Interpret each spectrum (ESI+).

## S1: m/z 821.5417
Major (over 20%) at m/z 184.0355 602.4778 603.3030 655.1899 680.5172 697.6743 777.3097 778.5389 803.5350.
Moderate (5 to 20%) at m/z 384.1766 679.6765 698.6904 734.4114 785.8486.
Neutral losses: H2O to 803.5350, HNCO to 778.5389. It comes off at 33.1 min.

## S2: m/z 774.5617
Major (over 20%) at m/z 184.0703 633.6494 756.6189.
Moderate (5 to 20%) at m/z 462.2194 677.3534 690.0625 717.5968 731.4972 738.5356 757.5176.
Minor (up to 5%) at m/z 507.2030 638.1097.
Ion formula probably C42H81NO9P+. Much of the strong signal is not assigned to this ion. It comes off at 33.8 min.

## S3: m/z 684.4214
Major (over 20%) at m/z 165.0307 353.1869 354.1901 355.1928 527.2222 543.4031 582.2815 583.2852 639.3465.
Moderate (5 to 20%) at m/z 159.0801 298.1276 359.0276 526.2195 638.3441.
Ion formula probably C36H63NO9P+. This scan alone may not settle the call. It comes off at 26.0 min.

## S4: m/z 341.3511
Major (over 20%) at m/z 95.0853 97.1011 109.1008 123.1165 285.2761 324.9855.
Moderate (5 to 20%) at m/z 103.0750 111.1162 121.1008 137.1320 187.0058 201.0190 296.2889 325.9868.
Ion formula probably C21H45N2O+. (p = 0.66). It comes off at 26.7 min.
Peaks: 95.0853 C7H11+ | 97.1011 C7H13+ | 109.1008 C8H13+ | 111.1162 C8H15+ | 121.1008 C9H13+ | 123.1165 C9H15+ | 137.1320 C10H17+
Possible structures for C21H44N2O [M+H]+ (probability): 0.14 N-[3-(dimethylamino)propyl]hexadecanamide, CCCCCCCCCCCCCCCC(=O)NCCCN(C)C | 0.86 not listed

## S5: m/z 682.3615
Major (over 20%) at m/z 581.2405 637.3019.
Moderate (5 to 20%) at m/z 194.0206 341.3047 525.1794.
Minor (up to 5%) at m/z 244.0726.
Tentative formulas, best first: C35H58NO8P2+ (score 0.08, explains 92%). It comes off at 25.8 min.

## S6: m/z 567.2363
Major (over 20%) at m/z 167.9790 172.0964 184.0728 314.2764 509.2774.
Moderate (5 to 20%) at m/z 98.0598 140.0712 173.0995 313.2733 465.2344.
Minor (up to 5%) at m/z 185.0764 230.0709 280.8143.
Low-mass fragments fit 172.0964 C8H14NO3+, 98.0598 C5H8NO+. It comes off at 20.5 min.

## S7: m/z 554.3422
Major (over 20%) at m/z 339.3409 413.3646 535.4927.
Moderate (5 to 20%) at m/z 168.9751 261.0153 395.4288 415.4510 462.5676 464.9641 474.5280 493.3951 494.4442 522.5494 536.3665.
Ion formula probably C26H53NO9P+. This scan alone may not settle the call. It comes off at 23.4 min.

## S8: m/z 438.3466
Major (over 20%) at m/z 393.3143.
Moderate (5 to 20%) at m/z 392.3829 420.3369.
Neutral losses: H2O to 420.3369. Tentative formulas, best first: C28H44N3O+ (score 0.65, explains 47%). Top candidate: [M+H]+ of C28H43N3O. It comes off at 31.6 min.

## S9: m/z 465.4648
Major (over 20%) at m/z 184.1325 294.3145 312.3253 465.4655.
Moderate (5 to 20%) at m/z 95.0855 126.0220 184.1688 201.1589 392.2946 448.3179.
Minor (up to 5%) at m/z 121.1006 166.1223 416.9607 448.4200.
Low-mass fragments fit 166.1223 C10H16NO+, 121.1006 C9H13+, 95.0855 C7H11+. It comes off at 26.6 min.

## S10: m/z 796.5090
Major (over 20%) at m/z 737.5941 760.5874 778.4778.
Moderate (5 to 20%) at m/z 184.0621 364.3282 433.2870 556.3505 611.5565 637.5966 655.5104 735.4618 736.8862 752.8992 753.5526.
Composition C43H75NO10P+; not identified further. This scan alone may not settle the call. (p = 0.94). It comes off at 27.2 min.
Peaks: 778.4778 C43H71O10P+•

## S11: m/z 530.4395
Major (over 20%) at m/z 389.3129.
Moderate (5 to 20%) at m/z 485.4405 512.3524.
Tentative formulas, best first: C30H60NO6+ (score 0.14, explains 54%). It comes off at 18.8 min.

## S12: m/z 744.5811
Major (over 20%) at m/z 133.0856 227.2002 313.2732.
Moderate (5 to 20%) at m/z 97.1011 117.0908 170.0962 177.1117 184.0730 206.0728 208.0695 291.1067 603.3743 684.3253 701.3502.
Ion formula probably C38H82NO12+. This spectrum alone may not be enough to confirm it. (p = 0.55). It comes off at 25.7 min.
Peaks: 97.1011 C7H13+ | 117.0908 C6H13O2+ | 133.0856 C6H13O3+ | 170.0962 C12H12N+ | 177.1117 C8H17O4+ | 227.2002 C14H27O2+ | 291.1067 C12H19O8+ | 313.2732 C19H37O3+
Possible structures for C38H78O12 [M+NH4]+ (probability): 0.20 CCCCCCCCCCCCCCCCOCCOCCOCCOCCOCCOCCOCCOCCOCCOCCOCCO | 0.80 not listed

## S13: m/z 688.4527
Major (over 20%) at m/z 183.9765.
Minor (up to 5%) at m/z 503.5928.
Ion formula probably C36H67NO9P+. (p = 0.53). It comes off at 25.0 min.

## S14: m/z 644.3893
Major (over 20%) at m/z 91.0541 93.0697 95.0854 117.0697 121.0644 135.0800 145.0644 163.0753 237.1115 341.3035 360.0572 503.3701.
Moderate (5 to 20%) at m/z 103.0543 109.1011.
Neutral losses: C2H8NO4P to 503.3701. Low-mass fragments fit 135.0800 C9H11O+, 121.0644 C8H9O+, 117.0697 C9H9+, 109.1011 C8H13+, 103.0543 C8H7+, 95.0854 C7H11+, 93.0697 C7H9+, 91.0541 C7H7+. Often a marker: 91.0541 (benzyl or tropylium); isomers are possible. Tentative formulas, best first: C33H59NO9P+ (score 0.43, explains 96%). It comes off at 25.5 min.

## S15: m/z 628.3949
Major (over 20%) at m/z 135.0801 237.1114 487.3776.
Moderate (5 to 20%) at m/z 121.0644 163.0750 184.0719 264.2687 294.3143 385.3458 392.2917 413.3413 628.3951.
Ion formula probably C33H59NO8P+. (p = 0.69). It comes off at 26.0 min.
Peaks: 121.0644 C8H9O+ | 135.0801 C9H11O+ | 163.0750 C10H11O2+ | 237.1114 C13H17O4+ | 264.2687 C18H34N+ | 294.3143 C20H40N+ | 385.3458 C27H45O+ | 392.2917 C20H43NO4P+ | 413.3413 C28H45O2+ | 487.3776 C31H51O4+ | 628.3951 C33H59NO8P+ (precursor)

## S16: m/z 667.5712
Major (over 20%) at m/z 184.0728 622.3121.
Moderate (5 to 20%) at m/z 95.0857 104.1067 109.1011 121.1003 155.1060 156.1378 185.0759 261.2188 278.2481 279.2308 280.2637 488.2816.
Low-mass fragments fit 156.1378 C9H18NO+, 121.1003 C9H13+, 109.1011 C8H13+, 104.1067 C5H14NO+, 95.0857 C7H11+. It comes off at 22.8 min.

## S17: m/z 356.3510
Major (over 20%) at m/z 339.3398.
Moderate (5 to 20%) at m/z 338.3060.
Composition C22H46NO2+; not identified further. Much of the strong signal is not assigned to this ion. It comes off at 34.7 min.

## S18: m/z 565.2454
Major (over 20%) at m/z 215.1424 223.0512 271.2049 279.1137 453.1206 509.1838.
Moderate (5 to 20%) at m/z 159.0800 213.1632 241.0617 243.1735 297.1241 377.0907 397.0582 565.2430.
Ion formula probably C29H43O7P2+. (p = 0.58). It comes off at 36.4 min.
Peaks: 159.0800 C11H11O+ | 213.1632 C16H21+ | 215.1424 C15H19O+ | 223.0512 C11H12O3P+ | 241.0617 C11H14O4P+ | 243.1735 C17H23O+ | 271.2049 C19H27O+ | 279.1137 C15H20O3P+ | 297.1241 C15H22O4P+ | 377.0907 C15H23O7P2+ | 397.0582 C17H19O7P2+ | 453.1206 C21H27O7P2+ | 509.1838 C25H35O7P2+ (C4H8 lost) | 565.2430 C29H43O7P2+ (precursor)

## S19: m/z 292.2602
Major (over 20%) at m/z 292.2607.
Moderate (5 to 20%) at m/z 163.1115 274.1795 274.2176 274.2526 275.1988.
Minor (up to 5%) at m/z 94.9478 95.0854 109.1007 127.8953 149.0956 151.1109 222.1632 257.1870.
Unassigned. It comes off at 25.9 min.

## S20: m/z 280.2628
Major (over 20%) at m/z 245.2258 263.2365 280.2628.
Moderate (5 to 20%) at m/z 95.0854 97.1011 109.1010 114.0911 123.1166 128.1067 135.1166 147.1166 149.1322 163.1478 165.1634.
A weak lead: FA 18:2 amide, C18H33NO, [M+H]+. (p = 0.68). It comes off at 32.6 min.
Peaks: 95.0854 C7H11+ | 97.1011 C7H13+ | 109.1010 C8H13+ | 114.0911 C6H12NO+ | 123.1166 C9H15+ | 128.1067 C7H14NO+ | 135.1166 C10H15+ | 147.1166 C11H15+ | 149.1322 C11H17+ | 163.1478 C12H19+ | 165.1634 C12H21+ | 245.2258 C18H29+ (H2O + NH3 lost) | 263.2365 C18H31O+ (NH3 lost) | 280.2628 C18H34NO+ (precursor)

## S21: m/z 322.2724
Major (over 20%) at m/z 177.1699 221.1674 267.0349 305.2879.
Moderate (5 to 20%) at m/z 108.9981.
Ion formula probably C20H36NO2+. It comes off at 22.6 min.

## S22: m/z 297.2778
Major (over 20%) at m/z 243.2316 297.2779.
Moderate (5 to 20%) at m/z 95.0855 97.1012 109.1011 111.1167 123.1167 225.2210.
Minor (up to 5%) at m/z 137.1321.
Ion formula probably C19H37O2+. (p = 0.81). It comes off at 28.1 min.
Peaks: 95.0855 C7H11+ | 97.1012 C7H13+ | 109.1011 C8H13+ | 111.1167 C8H15+ | 123.1167 C9H15+ | 137.1321 C10H17+ | 225.2210 C15H29O+ (C4H8O lost) | 243.2316 C15H31O2+ (C4H6 lost) | 297.2779 C19H37O2+ (precursor)
Possible structures for C19H36O2 [M+H]+ (probability): 0.27 cyclobutyl pentadecanoate, CCCCCCCCCCCCCCC(=O)OC1CCC1 | 0.73 not listed

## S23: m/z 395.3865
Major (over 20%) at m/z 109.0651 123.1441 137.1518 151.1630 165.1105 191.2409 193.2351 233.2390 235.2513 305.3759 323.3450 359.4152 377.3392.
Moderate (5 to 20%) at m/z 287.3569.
Composition C26H51O2+; not identified further. This scan alone may not settle the call. Much of the strong signal is not assigned to this ion. It comes off at 29.3 min.

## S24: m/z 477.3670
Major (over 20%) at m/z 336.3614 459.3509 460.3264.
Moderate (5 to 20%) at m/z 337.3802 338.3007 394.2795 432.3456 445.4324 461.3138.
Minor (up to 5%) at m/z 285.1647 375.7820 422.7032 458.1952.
Ion formula probably C28H49N2O4+. It comes off at 37.0 min.

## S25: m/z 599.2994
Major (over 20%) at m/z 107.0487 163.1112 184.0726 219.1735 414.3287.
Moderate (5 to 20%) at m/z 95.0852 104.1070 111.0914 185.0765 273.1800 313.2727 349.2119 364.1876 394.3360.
Low-mass fragments fit 163.1112 C11H15O+, 111.0914 C6H11N2+, 107.0487 C7H7O+, 104.1070 C5H14NO+, 95.0852 C7H11+. It comes off at 20.4 min.

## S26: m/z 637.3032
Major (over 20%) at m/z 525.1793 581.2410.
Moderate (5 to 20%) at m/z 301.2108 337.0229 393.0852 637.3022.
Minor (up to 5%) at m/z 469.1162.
Neutral losses: C4H8 to 581.2410. Tentative formulas, best first: C28H46N4NaO11+ (score 0.13, explains 100%). It comes off at 25.6 min.

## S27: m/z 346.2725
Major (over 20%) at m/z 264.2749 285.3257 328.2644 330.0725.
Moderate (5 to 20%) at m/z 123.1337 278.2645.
Ion formula probably C22H36NO2+. It comes off at 21.2 min.

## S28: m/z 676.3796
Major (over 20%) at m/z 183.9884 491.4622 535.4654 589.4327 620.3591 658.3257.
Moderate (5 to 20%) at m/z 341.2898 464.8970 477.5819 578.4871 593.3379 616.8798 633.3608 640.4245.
Ion formula probably C33H59NO11P+. This scan alone may not settle the call. It comes off at 22.0 min.

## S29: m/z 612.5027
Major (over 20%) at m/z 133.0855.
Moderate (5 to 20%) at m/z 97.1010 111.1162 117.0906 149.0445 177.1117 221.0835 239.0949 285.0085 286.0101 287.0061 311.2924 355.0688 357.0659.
Likely formula C32H66O9 ([M+NH4]+, ion C32H70NO9+). (p = 0.89). It comes off at 27.1 min.
Peaks: 97.1010 C7H13+ | 111.1162 C8H15+ | 117.0906 C6H13O2+ | 149.0445 C5H9O5+
Possible structures for C32H66O9 [M+NH4]+ (probability): 0.48 CCCCCCCCCCCCCCCCOCCOCCOCCOCCOCCOCCOCCOCCO | 0.03 CCCCCCCCCCCCCCCCC(O)COCCOCCOCCOCCOCCOCCOCCO | 0.49 not listed

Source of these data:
Sample origin: Mus musculus
MS platform: LTQ Orbitrap Velos
Study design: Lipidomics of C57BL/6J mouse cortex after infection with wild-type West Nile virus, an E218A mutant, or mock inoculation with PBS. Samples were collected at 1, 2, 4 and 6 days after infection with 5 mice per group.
Strain: C57BL/6J
Method: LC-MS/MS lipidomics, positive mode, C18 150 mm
Material: brain cortex
Time: 4 days
Treatment: West Nile virus E218A mutant
Extract: MPLEx chloroform/methanol, lipid phase
Project: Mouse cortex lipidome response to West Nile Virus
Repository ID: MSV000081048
